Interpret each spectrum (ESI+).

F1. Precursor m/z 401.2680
151.075	1.00 [C9H11O2+]
191.106	0.44 [C12H15O2+]
123.042	0.16
205.121	0.14 [C13H17O2+ (C12H20O2 lost)]
95.086	0.10 [C7H11+]
152.077	0.09
177.090	0.07 [C11H13O2+]
195.098	0.07
111.081	0.06 [C7H11O+]
211.097	0.06 [C11H15O4+ (C14H22 lost)]
Tentatively 11'-carboxy-gamma-tocotrienol, CC(=CCCC1(C)CCc2cc(O)c(C)c(C)c2O1)CCC=C(C)CCC(=O)O (C25H36O4, [M+H]+). Class: Prenol lipids. Retention 427 s.
Possible structures for C25H36O4 [M+H]+ (probability): 0.54 11'-carboxy-gamma-tocotrienol, CC(=CCCC1(C)CCc2cc(O)c(C)c(C)c2O1)CCC=C(C)CCC(=O)O; 0.46 not listed

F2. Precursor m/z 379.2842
123.044	1.00
361.272	0.17 [C23H37O3+ (H2O lost)]
124.048	0.11
163.076	0.08 [C10H11O2+]
333.278	0.07 [C22H37O2+ (CH2O2 lost)]
95.088	0.07
377.229	0.06
377.267	0.05
111.043	0.05 [C6H7O2+]
362.277	0.04
Composition C23H39O4+; not identified further. A better scan would help confirm this. Retention 428 s.

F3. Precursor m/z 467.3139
467.313	1.00 [C28H44NaO4+ (precursor)]
317.245	0.15
149.096	0.05 [C10H13O+]
318.249	0.05
465.301	0.04
165.091	0.03 [C10H13O2+]
209.078	0.02 [C9H14NaO4+]
177.089	0.02
135.117	0.02 [C10H15+]
223.089	0.02
Likely formula C28H44O4 ([M+Na]+, ion C28H44NaO4+). Class: Prenol lipids. Another ion of the same compound would help confirm this. Retention 431 s.

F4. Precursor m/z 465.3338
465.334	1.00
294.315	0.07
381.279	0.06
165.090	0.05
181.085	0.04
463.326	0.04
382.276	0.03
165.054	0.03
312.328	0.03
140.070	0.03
Best ion formula, uncertain: C24H50O6P+. A better scan would help confirm this. Retention 436 s.

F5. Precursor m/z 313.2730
95.085	1.00 [C7H11+]
81.070	0.58 [C6H9+]
107.085	0.55 [C8H11+]
121.101	0.50 [C9H13+ (C10H24O3 lost)]
109.101	0.47 [C8H13+]
135.116	0.44 [C10H15+ (C9H22O3 lost)]
93.070	0.41 [C7H9+]
83.086	0.38 [C6H11+]
123.115	0.38 [C9H15+ (C10H22O3 lost)]
133.102	0.37 [C10H13+ (C9H24O3 lost)]
Likely formula C19H36O3 ([M+H]+, ion C19H37O3+). Retention 459 s.

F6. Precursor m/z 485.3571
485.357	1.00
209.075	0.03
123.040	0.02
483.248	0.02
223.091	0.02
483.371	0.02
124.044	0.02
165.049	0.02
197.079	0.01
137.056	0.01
Best ion formula, uncertain: C29H50NaO4+. Another ion of the same compound would help confirm this. Retention 492 s.

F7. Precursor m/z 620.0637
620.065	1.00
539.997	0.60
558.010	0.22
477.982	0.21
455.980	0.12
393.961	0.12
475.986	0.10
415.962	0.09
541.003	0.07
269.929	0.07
Reads as inorganic or metal-containing ion. Retention 544 s.

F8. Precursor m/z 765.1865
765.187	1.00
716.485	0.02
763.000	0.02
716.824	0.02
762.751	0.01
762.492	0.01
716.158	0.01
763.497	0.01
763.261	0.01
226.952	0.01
Best ion formula, uncertain: C32H38NaO20+. A better scan would help confirm this. Retention 644 s.

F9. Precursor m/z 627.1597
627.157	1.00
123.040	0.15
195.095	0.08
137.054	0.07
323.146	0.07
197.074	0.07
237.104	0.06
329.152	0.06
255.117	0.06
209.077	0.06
Best ion formula, uncertain: C27H31O17+. This spectrum alone may not be enough to confirm it. Retention 654 s.

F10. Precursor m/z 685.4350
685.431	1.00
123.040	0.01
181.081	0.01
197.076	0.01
Composition C42H63NaO4P+; not identified further. Another ion of the same compound would help confirm this. Retention 658 s.

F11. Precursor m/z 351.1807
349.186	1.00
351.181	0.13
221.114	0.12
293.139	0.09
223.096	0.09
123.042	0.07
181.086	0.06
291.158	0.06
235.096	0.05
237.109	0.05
Best ion formula, uncertain: C17H28NaO6+. This spectrum alone may not be enough to confirm it. Some main peaks are unassigned, so the spectrum may be mixed. Retention 696 s.

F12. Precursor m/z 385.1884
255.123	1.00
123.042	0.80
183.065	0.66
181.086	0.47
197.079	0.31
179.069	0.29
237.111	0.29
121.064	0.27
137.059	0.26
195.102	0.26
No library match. No confident formula. Retention 704 s.

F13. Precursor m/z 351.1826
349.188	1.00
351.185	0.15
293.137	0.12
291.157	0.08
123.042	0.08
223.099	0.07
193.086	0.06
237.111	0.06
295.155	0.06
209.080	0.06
Probably not a sample metabolite as such: calcium adduct ion, CaC18H31O4+. Retention 706 s.

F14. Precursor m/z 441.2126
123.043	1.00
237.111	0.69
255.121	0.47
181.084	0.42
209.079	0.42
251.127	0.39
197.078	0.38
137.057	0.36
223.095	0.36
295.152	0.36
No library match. Candidate ion formulas, none certain: C23H29N4O5+, score 0.11. Losses from the precursor: C6H10O4 to 295.152. Retention 715 s.

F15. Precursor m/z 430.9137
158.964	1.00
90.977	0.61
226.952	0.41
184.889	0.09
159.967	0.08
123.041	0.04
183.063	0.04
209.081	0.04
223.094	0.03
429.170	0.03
Reads as inorganic or metal-containing ion. Retention 730 s.

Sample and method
Organism or sample type: Mus musculus
MS platform: maXis
Preparation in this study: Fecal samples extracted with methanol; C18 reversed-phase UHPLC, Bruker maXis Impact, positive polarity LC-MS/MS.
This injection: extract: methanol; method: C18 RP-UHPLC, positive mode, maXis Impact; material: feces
Study: SEED Mouse Fecal
